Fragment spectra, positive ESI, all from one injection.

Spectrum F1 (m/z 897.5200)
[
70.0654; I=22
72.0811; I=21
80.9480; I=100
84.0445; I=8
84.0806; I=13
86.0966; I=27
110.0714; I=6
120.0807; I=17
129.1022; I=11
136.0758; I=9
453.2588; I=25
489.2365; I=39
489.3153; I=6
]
Small ions: 136.0758 C8H10NO+, 120.0807 C8H10N+, 110.0714 C5H8N3+, 86.0966 C5H12N+, 84.0806 C5H10N+, 84.0445 C4H6NO+, 72.0811 C4H10N+, 70.0654 C4H8N+. Observed at 5.1 min.

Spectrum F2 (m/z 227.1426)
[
56.9653; I=17
81.0700; I=15 "C6H9+ (C10H10O lost)"
95.0855; I=18 "C7H11+ (C9H8O lost)"
107.0854; I=22 "C8H11+ (C8H8O lost)"
119.0854; I=20 "C9H11+ (C7H8O lost)"
131.0855; I=17 "C10H11+ (C6H8O lost)"
133.1013; I=15 "C10H13+ (C6H6O lost)"
145.1014; I=22 "C11H13+ (C5H6O lost)"
157.1013; I=45 "C12H13+ (C4H6O lost)"
159.1170; I=19 "C12H15+ (C4H4O lost)"
171.1169; I=32 "C13H15+ (C3H4O lost)"
183.1168; I=29 "C14H15+ (C2H4O lost)"
185.1326; I=33 "C14H17+ (C2H2O lost)"
199.1483; I=22 "C15H19+ (CO lost)"
209.1325; I=38 "C16H17+ (H2O lost)"
215.1198; I=23
224.1247; I=66
227.1439; I=100 "C16H19O+ precursor"
]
The ion is C16H19O+. (p = 0.96). Observed at 5.1 min.

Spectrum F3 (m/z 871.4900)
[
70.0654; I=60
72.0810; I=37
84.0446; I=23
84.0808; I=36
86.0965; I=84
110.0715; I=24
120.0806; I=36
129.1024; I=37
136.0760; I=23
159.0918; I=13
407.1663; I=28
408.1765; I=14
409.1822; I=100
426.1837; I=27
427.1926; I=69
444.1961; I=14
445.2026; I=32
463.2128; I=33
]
Small ions: 159.0918 C10H11N2+, 136.0760 C8H10NO+, 120.0806 C8H10N+, 110.0715 C5H8N3+, 86.0965 C5H12N+, 84.0808 C5H10N+, 84.0446 C4H6NO+, 72.0810 C4H10N+, 70.0654 C4H8N+. Observed at 5.1 min.

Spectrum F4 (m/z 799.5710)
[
159.1170; I=5 "C12H15+"
199.1480; I=4 "C15H19+"
213.1638; I=7 "C16H21+"
245.1535; I=5 "C16H21O2+"
319.2421; I=4 "C24H31+"
337.2525; I=6 "C24H33O+"
355.2634; I=100 "C24H35O2+"
356.2667; I=11
373.2740; I=28 "C24H37O3+"
]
Best ion formula, uncertain: C48H79O9+. This ion alone may not settle the call. (p = 0.88). Observed at 5.1 min.

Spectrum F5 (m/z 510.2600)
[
70.0656; I=8 "C4H8N+"
81.0700; I=2 "C6H9+"
86.0964; I=5 "C5H12N+"
104.1070; I=3 "C5H14NO+"
138.0526; I=20 "C5H9NNaO2+"
184.0730; I=6 "C10H11NNaO+"
187.0367; I=5 "C9H8NaO3+"
251.1366; I=5 "C11H20N2NaO3+"
254.1152; I=12 "C14H17NNaO2+"
281.1250; I=2 "C15H18N2NaO2+"
282.1118; I=2 "C17H16NO3+"
300.1200; I=17
364.2221; I=2
367.1992; I=10 "C20H28N2NaO3+ (C6H9NO3 lost)"
395.1945; I=2 "C21H28N2NaO4+ (C5H9NO2 lost)"
413.2048; I=34 "C21H30N2NaO5+ (C5H7NO lost)"
445.2072; I=2
510.2574; I=100 "C26H37N3NaO6+ precursor"
]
C26H37N3NaO6+; most likely C26H37N3O6 as [M+Na]+. No structure assigned. (p = 0.77). Observed at 5.1 min.

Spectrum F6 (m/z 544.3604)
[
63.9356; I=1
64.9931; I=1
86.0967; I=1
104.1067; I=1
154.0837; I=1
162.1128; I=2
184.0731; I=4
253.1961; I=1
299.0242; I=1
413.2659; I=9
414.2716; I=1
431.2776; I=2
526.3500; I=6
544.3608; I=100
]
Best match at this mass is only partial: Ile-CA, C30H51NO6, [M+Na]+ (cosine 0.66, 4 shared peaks). Mass differences fit H2O to 526.3500. Small ions: 162.1128 C7H16NO3+, 104.1067 C5H14NO+, 86.0967 C5H12N+. Observed at 5.1 min.

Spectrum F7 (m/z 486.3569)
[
86.0965; I=87 "C5H12N+"
95.0855; I=8 "C7H11+"
132.1019; I=100 "C6H14NO2+"
159.1167; I=11 "C12H15+"
171.1174; I=8 "C13H15+"
199.1486; I=12 "C15H19+"
209.1324; I=32 "C16H17+"
211.1479; I=16 "C16H19+"
213.1636; I=20 "C16H21+"
214.1444; I=18 "C11H20NO3+"
227.1435; I=19 "C16H19O+"
227.1788; I=13 "C17H23+"
319.2418; I=38
337.2522; I=69 "C24H33O+ (C6H15NO3 lost)"
409.1835; I=15
414.3057; I=10
427.1917; I=11
468.3474; I=51 "C30H46NO3+ (H2O lost)"
]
[M+H-2H2O]+ of C30H51NO6; probably Leucocholic acid, CC(C)CC(NC(=O)CCC(C)C1CCC2C3C(O)CC4CC(O)CCC4(C)C3CC(O)C12C)C(=O)O or a near isomer. Class: Steroids and steroid derivatives. (p = 0.86). Observed at 5.2 min.
Structure candidates for C30H51NO6 [M+H-2H2O]+, most likely first: Leucocholic acid, CC(C)CC(NC(=O)CCC(C)C1CCC2C3C(O)CC4CC(O)CCC4(C)C3CC(O)C12C)C(=O)O 47%; Ile-CA, CCC(C)C(NC(=O)CCC(C)C1CCC2C3C(O)CC4CC(O)CCC4(C)C3CC(O)C12C)C(=O)O 21%; something else 32%

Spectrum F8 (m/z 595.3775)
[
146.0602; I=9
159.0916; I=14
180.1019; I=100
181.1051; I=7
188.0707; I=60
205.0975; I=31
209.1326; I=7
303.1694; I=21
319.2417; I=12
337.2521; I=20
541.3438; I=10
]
Formula candidates: C32H55N2O6S+, score 0.10. Small ions: 159.0916 C10H11N2+. Observed at 5.2 min.

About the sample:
Organism: Mus musculus
Instrument: Q Exactive
Preparation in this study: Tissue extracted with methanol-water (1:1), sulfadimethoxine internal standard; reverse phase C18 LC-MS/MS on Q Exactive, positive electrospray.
Material: jejunum
Extract: methanol-water (1:1)
Method: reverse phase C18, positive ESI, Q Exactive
Data set: ABX 3D Mouse Plates 1-16
MassIVE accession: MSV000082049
